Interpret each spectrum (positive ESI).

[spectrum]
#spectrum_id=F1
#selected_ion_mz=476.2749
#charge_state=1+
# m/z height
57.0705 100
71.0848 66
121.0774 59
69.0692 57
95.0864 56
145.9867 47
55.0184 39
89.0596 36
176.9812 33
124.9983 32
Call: Probably LPE 16:0, C21H44NO7P, as [M+Na]+. This scan alone may not settle the call. Confidence 0.70. RT = 9.1 min.
Peak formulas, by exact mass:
55.0184: C3H3O+
57.0705: C4H9+
69.0692: C5H9+
71.0848: C5H11+
89.0596: C4H9O2+
95.0864: C7H11+

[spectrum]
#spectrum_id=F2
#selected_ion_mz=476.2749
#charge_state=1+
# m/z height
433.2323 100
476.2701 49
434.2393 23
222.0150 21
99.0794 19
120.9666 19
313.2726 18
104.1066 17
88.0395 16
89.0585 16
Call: Probably LPE 16:0, C21H44NO7P, as [M+Na]+. RT = 9.1 min

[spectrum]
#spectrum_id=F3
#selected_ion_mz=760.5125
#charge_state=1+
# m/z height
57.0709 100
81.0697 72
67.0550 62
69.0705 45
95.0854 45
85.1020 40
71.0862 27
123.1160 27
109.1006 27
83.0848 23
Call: Probably PS 34:2, C40H74NO10P, as [M+H]+. Confidence 0.83. RT = 9.0 min.
Peak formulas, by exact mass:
57.0709: C4H9+
67.0550: C5H7+
69.0705: C5H9+
71.0862: C5H11+
81.0697: C6H9+
83.0848: C6H11+
85.1020: C6H13+
95.0854: C7H11+
109.1006: C8H13+
123.1160: C9H15+

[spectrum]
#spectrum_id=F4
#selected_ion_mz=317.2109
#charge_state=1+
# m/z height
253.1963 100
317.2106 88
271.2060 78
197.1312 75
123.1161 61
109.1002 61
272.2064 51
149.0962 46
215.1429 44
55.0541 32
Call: Ion formula C20H29O3+; adduct and structure open. Confidence 0.97. RT = 8.9 min.
Peak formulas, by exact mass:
55.0541: C4H7+
123.1161: C9H15+
149.0962: C10H13O+
215.1429: C15H19O+
271.2060: C19H27O+ (loss of CH2O2)
317.2106: C20H29O3+ (precursor)

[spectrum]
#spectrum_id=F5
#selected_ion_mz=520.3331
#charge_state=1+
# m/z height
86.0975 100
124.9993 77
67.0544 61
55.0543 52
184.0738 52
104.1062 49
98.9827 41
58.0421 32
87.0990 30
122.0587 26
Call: Small ions: 67.0544 C5H7+, 55.0543 C4H7+. RT = 9.0 min

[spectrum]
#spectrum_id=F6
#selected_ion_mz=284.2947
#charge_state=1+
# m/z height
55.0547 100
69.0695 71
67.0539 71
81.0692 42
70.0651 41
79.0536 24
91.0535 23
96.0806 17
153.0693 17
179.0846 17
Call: C18H38NO+; most likely C18H37NO as [M+H]+. No structure assigned. Confidence 0.84. RT = 9.1 min.
Candidates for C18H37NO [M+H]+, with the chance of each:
1-aminooctadec-9-en-2-ol, CCCCCCCCC=CCCCCCCC(O)CN 0.11
2-aminooctadec-3-en-1-ol, CCCCCCCCCCCCCCC=CC(N)CO 0.04
none of these 0.85
Peak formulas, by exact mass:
55.0547: C4H7+
67.0539: C5H7+
69.0695: C5H9+
70.0651: C4H8N+
79.0536: C6H7+
81.0692: C6H9+
96.0806: C6H10N+

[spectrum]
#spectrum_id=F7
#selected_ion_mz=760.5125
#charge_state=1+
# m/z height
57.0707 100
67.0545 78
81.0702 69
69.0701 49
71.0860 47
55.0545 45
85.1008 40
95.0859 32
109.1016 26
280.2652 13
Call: Probably PS 34:2, C40H74NO10P, as [M+H]+. Confidence 0.82. RT = 9.1 min.
Peak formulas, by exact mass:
55.0545: C4H7+
57.0707: C4H9+
67.0545: C5H7+
69.0701: C5H9+
71.0860: C5H11+
81.0702: C6H9+
85.1008: C6H13+
95.0859: C7H11+
109.1016: C8H13+

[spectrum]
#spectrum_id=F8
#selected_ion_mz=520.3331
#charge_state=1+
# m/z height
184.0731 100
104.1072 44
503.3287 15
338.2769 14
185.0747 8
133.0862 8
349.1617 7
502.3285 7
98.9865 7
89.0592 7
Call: Small ions: 133.0862 C6H13O3+, 104.1072 C5H14NO+. RT = 8.9 min

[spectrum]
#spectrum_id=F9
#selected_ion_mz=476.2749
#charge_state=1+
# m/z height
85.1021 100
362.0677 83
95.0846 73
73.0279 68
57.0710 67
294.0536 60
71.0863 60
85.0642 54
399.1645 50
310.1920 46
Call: Ion formula C21H44NNaO7P+; adduct and structure open. This scan alone may not settle the call. RT = 9.1 min

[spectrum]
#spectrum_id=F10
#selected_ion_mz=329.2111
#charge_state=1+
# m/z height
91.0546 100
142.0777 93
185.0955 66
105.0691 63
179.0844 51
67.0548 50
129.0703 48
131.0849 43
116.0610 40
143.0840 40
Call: C21H29O3+; most likely C21H28O3 as [M+H]+. No structure assigned. Confidence 0.75. RT = 9.1 min.
Peak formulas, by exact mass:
67.0548: C5H7+
91.0546: C7H7+
105.0691: C8H9+
129.0703: C10H9+
131.0849: C10H11+
142.0777: C11H10+•
185.0955: C13H13O+

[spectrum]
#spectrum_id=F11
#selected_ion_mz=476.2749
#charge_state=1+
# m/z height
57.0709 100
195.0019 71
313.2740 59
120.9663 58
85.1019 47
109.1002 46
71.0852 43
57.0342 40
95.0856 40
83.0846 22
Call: Best ion formula, uncertain: C21H44NNaO7P+. RT = 9.1 min

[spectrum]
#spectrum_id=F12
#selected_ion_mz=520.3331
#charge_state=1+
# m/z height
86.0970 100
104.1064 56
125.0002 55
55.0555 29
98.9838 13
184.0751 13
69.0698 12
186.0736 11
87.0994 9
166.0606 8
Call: Ion formula C22H50NO12+; adduct and structure open. This scan alone may not settle the call. Confidence 0.92. RT = 8.9 min.
Peak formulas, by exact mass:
69.0698: C5H9+
184.0751: C12H10NO+

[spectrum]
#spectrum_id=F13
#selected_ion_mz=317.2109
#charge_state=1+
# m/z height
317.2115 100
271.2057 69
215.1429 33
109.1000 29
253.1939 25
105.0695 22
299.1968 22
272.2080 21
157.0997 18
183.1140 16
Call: C20H29O3+; most likely C20H28O3 as [M+H]+. No structure assigned. RT = 8.9 min

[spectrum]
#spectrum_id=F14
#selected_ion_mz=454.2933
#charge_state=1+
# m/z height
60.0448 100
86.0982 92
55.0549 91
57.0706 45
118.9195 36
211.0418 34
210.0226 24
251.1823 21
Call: Tentatively the lipid LPE 16:0 (C21H44NO7P, [M+H]+). This scan alone may not settle the call. Confidence 0.53. RT = 9.2 min.
Peak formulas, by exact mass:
55.0549: C4H7+
57.0706: C4H9+
60.0448: C2H6NO+

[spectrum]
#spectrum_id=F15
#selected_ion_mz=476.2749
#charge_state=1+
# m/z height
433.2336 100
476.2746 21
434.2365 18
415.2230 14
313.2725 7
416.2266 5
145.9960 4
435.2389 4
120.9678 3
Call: Tentatively the lipid LPE 16:0 (C21H44NO7P, [M+Na]+). Confidence 0.60. RT = 9.1 min.
Peak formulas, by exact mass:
415.2230: C19H37NaO6P+ (loss of C2H7NO)
433.2336: C19H39NaO7P+ (loss of C2H5N)
476.2746: C21H44NNaO7P+ (precursor)

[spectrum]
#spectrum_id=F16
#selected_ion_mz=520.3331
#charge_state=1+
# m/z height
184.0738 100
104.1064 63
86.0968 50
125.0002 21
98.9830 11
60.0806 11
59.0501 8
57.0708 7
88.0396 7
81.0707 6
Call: Small ions: 88.0396 C3H6NO2+, 86.0968 C5H12N+, 60.0806 C3H10N+. RT = 8.9 min

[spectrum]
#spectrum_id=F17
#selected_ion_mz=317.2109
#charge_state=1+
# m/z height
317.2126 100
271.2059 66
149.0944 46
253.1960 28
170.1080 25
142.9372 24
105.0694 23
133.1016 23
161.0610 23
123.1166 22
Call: C20H29O3+; most likely C20H28O3 as [M+H]+. No structure assigned. RT = 9.0 min

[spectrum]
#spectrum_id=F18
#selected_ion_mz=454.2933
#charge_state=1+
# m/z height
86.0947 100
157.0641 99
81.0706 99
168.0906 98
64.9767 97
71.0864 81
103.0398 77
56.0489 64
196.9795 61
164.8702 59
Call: Best ion formula, uncertain: C21H45NO7P+. This scan alone may not settle the call. Confidence 0.77. RT = 9.2 min.
Peak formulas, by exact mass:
56.0489: C3H6N+
71.0864: C5H11+
81.0706: C6H9+
103.0398: C4H7O3+
157.0641: C11H9O+

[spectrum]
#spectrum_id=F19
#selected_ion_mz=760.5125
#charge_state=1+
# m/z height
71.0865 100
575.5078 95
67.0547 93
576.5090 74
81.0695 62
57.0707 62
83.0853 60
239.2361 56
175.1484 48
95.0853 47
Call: Best ion formula, uncertain: C40H75NO10P+. Likely class: Glycerophospholipids. Confidence 0.58. RT = 9.1 min.
Peak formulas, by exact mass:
57.0707: C4H9+
67.0547: C5H7+
71.0865: C5H11+
81.0695: C6H9+
83.0853: C6H11+
95.0853: C7H11+
175.1484: C13H19+
239.2361: C16H31O+

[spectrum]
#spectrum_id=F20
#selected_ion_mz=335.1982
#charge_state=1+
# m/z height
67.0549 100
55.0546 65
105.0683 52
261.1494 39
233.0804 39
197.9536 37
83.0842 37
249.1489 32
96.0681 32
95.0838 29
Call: Ion formula C21H28NaO2+; adduct and structure open. This ion alone may not settle the call. RT = 8.9 min

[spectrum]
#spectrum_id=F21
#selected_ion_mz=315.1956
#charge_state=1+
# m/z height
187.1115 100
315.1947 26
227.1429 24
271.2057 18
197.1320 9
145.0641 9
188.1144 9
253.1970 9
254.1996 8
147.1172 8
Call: Tentatively CC(C)c1ccc2c(c1)C(=O)CC1C(C)(C(=O)O)CCCC21C or a related isomer (C20H26O3, [M+H]+). Confidence 0.58. RT = 8.9 min.
Candidates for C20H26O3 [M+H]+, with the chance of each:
CC(C)c1ccc2c(c1)C(=O)CC1C(C)(C(=O)O)CCCC21C 0.43
CC(C)c1ccc2c(c1)C(=O)CC1C(C)(OC=O)CCCC21C 0.06
none of these 0.51
Peak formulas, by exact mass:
145.0641: C10H9O+
147.1172: C11H15+
187.1115: C13H15O+
197.1320: C15H17+
227.1429: C16H19O+ (loss of C4H8O2)
271.2057: C19H27O+ (loss of CO2)
315.1947: C20H27O3+ (precursor)

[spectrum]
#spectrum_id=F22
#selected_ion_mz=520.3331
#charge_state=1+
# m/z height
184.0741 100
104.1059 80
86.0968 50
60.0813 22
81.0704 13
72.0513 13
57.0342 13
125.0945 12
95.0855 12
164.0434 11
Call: Small ions: 95.0855 C7H11+, 86.0968 C5H12N+, 81.0704 C6H9+. RT = 8.9 min

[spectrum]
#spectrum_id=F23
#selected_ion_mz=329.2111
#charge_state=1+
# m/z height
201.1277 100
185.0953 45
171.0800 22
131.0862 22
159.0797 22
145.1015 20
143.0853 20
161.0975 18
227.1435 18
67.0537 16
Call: Small ions: 171.0800 C12H11O+, 145.1015 C11H13+, 143.0853 C11H11+. RT = 9.1 min

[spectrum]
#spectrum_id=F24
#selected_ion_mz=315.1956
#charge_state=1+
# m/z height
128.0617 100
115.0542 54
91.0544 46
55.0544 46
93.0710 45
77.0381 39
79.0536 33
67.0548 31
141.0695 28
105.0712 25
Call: C20H27O3+; most likely C20H26O3 as [M+H]+. No structure assigned. Confidence 0.86. RT = 9.0 min.
Peak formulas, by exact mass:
55.0544: C4H7+
67.0548: C5H7+
77.0381: C6H5+
79.0536: C6H7+
91.0544: C7H7+
115.0542: C9H7+
128.0617: C10H8+•
141.0695: C11H9+

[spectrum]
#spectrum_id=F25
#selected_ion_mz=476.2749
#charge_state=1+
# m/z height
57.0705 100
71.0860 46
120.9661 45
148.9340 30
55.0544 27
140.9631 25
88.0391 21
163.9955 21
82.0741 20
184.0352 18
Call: Probably LPE 16:0, C21H44NO7P, as [M+Na]+. This scan alone may not settle the call. Confidence 0.70. RT = 9.1 min.
Peak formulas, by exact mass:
55.0544: C4H7+
57.0705: C4H9+
71.0860: C5H11+
88.0391: C3H6NO2+

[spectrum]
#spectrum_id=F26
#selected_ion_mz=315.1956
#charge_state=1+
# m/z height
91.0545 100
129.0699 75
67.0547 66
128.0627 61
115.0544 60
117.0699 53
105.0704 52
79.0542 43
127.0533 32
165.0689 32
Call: C20H27O3+; most likely C20H26O3 as [M+H]+. No structure assigned. Confidence 0.87. RT = 8.9 min.
Peak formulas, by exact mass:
67.0547: C5H7+
79.0542: C6H7+
91.0545: C7H7+
105.0704: C8H9+
115.0544: C9H7+
117.0699: C9H9+
128.0627: C10H8+•
129.0699: C10H9+

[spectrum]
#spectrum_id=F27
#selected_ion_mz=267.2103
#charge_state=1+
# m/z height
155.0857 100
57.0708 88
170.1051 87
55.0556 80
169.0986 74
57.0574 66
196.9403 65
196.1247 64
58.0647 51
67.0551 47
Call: Best ion formula, uncertain: C20H27+. This scan alone may not settle the call. Some main peaks are unassigned, so the spectrum may be mixed. RT = 8.9 min

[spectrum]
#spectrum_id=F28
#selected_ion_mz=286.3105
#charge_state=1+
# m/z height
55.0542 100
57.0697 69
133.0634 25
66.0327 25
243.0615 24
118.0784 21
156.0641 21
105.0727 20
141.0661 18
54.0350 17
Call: Best ion formula, uncertain: C18H40NO+. RT = 8.9 min

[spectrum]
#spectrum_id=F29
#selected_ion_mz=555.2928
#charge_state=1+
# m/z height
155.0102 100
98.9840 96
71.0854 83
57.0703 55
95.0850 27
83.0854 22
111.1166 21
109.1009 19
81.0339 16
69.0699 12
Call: Best ion formula, uncertain: C30H44NaO8+. This scan alone may not settle the call. Confidence 0.76. RT = 9.1 min.
Peak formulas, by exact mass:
57.0703: C4H9+
69.0699: C5H9+
71.0854: C5H11+
81.0339: C5H5O+
83.0854: C6H11+
95.0850: C7H11+
109.1009: C8H13+
111.1166: C8H15+

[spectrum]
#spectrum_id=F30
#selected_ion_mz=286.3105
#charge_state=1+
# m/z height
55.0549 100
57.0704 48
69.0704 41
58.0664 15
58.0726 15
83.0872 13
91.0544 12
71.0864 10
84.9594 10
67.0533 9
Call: Ion formula C18H40NO+; adduct and structure open. This scan alone may not settle the call. Confidence 0.97. RT = 8.9 min.
Peak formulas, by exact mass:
55.0549: C4H7+
57.0704: C4H9+
67.0533: C5H7+
69.0704: C5H9+
71.0864: C5H11+

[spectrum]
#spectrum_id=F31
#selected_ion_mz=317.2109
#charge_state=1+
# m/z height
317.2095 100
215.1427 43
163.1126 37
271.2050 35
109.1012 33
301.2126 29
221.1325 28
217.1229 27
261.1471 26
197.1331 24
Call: C20H29O3+; most likely C20H28O3 as [M+H]+. No structure assigned. RT = 9.0 min

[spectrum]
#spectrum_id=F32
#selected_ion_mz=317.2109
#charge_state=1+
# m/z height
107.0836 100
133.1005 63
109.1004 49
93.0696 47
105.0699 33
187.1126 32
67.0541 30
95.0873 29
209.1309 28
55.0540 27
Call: C20H29O3+; most likely C20H28O3 as [M+H]+. No structure assigned. RT = 8.9 min

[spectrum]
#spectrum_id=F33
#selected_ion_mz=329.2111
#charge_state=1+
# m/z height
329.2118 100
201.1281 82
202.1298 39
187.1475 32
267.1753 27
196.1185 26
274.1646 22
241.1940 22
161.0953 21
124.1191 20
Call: Ion formula C21H29O3+; adduct and structure open. RT = 9.1 min

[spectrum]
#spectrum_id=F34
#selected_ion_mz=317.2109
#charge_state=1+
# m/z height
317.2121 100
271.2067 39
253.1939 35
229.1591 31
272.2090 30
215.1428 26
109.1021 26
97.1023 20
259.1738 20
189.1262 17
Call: C20H29O3+; most likely C20H28O3 as [M+H]+. No structure assigned. RT = 9.0 min

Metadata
Species: Tolypocladium inflatum
Mass spectrometer: 6545 Q-TOF LC/MS
Preparation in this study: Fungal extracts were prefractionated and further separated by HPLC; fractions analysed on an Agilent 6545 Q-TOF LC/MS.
Data set: Dataset Creation from GNPS Molcular Networking
Keywords: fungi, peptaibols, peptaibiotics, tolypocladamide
